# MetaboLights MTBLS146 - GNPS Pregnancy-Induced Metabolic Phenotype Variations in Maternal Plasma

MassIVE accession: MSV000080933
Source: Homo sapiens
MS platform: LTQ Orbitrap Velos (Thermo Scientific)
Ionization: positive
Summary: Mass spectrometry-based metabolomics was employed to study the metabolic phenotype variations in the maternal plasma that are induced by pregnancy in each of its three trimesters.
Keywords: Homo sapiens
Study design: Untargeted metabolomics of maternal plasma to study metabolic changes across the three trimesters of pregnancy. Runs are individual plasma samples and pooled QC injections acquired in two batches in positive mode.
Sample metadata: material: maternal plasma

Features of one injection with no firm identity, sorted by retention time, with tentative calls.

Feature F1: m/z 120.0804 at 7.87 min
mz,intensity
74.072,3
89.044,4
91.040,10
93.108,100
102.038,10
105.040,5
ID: Tentative composition C8H10N+. A better scan would help confirm this. Some main peaks are unassigned, so the spectrum may be mixed.

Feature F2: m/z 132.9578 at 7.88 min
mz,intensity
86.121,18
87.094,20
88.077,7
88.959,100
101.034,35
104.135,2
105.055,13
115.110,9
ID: Reads as inorganic or metal-containing ion. A better scan would help confirm this.

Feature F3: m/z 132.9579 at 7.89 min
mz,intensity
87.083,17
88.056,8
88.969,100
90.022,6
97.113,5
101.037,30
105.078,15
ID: Reads as inorganic or metal-containing ion. A better scan would help confirm this.
